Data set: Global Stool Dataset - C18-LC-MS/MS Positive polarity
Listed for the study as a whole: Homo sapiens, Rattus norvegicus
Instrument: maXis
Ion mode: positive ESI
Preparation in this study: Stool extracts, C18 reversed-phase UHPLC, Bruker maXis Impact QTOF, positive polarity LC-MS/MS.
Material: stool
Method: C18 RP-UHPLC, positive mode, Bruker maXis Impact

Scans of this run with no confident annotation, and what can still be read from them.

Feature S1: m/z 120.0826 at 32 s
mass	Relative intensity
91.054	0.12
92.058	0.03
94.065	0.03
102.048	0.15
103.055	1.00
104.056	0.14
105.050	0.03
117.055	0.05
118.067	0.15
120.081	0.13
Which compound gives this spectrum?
Fragments with one fitting formula: 103.055 C8H7+.

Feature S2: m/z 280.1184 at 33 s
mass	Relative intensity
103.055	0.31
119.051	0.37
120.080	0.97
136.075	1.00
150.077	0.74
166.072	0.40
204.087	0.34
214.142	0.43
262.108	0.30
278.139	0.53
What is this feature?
Likely formula C14H17NO5 ([M+H]+, ion C14H18NO5+).

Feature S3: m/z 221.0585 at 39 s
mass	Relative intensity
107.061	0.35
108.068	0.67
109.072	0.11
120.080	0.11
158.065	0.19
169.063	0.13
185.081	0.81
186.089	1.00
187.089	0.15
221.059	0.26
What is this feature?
Likely formula C10H9ClN4 ([M+H]+, ion C10H10ClN4+). Estimated probability 0.75.
Peak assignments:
107.061 C6H7N2+ loss of C4H3ClN2
120.080 C8H10N+ loss of C2ClN3
185.081 C10H9N4+ loss of HCl
221.059 precursor
Chance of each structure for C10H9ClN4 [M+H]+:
0.22 4-N-(6-chloropyridazin-3-yl)benzene-1,4-diamine, Nc1ccc(Nc2ccc(Cl)nn2)cc1
0.78 other

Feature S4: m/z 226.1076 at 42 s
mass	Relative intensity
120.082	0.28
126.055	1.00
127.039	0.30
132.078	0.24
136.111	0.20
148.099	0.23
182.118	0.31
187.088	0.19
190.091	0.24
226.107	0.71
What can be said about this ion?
Likely formula C11H15NO4 ([M+H]+, ion C11H16NO4+). Estimated probability 0.79.
Peak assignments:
120.082 C8H10N+ loss of C3H6O4
126.055 C6H8NO2+ loss of C5H8O2
127.039 C6H7O3+ loss of C5H9NO
136.111 C9H14N+ loss of C2H2O4
182.118 C10H16NO2+ loss of CO2
226.107 precursor

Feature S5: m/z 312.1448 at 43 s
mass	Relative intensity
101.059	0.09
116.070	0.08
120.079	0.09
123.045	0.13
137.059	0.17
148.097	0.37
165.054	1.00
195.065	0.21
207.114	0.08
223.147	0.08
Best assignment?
Ion formula probably C15H22NO6+. Estimated probability 0.63.
Peak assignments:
101.059 C5H9O2+
116.070 C5H10NO2+ loss of C10H12O4
123.045 C7H7O2+ loss of C8H15NO4
137.059 C8H9O2+ loss of C7H13NO4
148.097 C6H14NO3+ loss of C9H8O3
165.054 C9H9O3+ loss of C6H13NO3
195.065 C10H11O4+ loss of C5H11NO2

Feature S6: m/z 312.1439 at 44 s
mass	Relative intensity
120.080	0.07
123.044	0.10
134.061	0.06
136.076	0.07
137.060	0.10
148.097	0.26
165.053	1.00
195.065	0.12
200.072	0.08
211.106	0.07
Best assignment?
Likely formula C15H21NO6 ([M+H]+, ion C15H22NO6+). Estimated probability 0.83.
Peak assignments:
120.080 C8H10N+ loss of C7H12O6
123.044 C7H7O2+ loss of C8H15NO4
136.076 C8H10NO+ loss of C7H12O5
137.060 C8H9O2+ loss of C7H13NO4
148.097 C6H14NO3+ loss of C9H8O3
165.053 C9H9O3+ loss of C6H13NO3
195.065 C10H11O4+ loss of C5H11NO2
200.072 C12H10NO2+ loss of C3H12O4

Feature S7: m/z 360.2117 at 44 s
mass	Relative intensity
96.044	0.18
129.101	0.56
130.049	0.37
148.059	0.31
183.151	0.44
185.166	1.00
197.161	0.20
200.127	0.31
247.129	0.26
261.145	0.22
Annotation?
Ion formula probably C16H30N3O6+. This spectrum alone may not be enough to confirm it. Estimated probability 0.51.
Peak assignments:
96.044 C5H6NO+
129.101 C6H13N2O+
130.049 C5H8NO3+
148.059 C5H10NO4+
185.166 C10H21N2O+ loss of C6H9NO5
200.127 C10H18NO3+ loss of C6H12N2O3
247.129 C10H19N2O5+ loss of C6H11NO
261.145 C11H21N2O5+ loss of C5H9NO

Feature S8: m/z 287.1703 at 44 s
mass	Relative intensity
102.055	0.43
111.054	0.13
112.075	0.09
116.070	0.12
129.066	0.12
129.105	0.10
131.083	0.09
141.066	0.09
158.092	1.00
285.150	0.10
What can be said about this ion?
Fragments with one fitting formula: 116.070 C5H10NO2+, 102.055 C4H8NO2+.

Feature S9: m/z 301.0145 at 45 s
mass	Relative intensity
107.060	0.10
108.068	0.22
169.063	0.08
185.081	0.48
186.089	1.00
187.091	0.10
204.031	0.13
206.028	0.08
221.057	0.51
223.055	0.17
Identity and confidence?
Precursor loses SO3 to 221.057. Candidate ion formulas, none certain: C10H10ClN4O3S+, score 0.09.

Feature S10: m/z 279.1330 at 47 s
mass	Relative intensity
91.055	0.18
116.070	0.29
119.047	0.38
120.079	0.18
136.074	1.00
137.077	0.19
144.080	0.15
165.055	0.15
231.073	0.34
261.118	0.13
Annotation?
Ion formula probably C14H19N2O4+. Likely class: Carboxylic acids and derivatives. Estimated probability 0.60.
Peak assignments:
116.070 C5H10NO2+ loss of C9H9NO2
136.074 C8H10NO+ loss of C6H9NO3
144.080 C10H10N+ loss of C4H9NO4
165.055 C9H9O3+ loss of C5H10N2O

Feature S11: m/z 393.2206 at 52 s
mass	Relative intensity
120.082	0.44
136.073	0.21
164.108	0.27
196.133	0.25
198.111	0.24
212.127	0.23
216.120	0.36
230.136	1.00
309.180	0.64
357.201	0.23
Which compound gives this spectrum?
Precursor loses 2 H2O to 357.201. Fragments with one fitting formula: 120.082 C8H10N+.

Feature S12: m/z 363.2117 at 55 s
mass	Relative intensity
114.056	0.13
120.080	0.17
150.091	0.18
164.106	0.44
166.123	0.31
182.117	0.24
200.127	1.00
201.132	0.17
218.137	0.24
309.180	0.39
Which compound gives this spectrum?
Ion formula probably C16H31N2O7+. Estimated probability 0.70.
Peak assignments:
120.080 C8H10N+
150.091 C9H12NO+
164.106 C10H14NO+ loss of C6H17NO6
166.123 C10H16NO+ loss of C6H15NO6
182.117 C10H16NO2+ loss of C6H15NO5
200.127 C10H18NO3+ loss of C6H13NO4
218.137 C10H20NO4+ loss of C6H11NO3
309.180 C16H25N2O4+ loss of 3 H2O
Chance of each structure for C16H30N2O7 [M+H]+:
0.17 CC(C)C(NC(=O)C(NCC1(O)OCCC(O)C1O)C(C)C)C(=O)O (in silico)
0.83 other

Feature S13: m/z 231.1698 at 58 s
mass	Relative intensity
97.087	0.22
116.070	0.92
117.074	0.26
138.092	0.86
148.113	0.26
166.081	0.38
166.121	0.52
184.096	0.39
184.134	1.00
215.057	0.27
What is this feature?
Ion formula probably C11H23N2O3+. This scan alone may not settle the call.

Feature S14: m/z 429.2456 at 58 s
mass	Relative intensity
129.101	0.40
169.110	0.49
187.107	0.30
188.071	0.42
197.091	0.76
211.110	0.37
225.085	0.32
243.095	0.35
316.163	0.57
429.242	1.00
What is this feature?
Unknown.

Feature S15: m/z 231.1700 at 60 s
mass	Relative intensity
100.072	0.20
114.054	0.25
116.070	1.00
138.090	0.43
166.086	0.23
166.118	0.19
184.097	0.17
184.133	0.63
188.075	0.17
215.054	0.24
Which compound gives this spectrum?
Ion formula probably C11H23N2O3+. This scan alone may not settle the call.
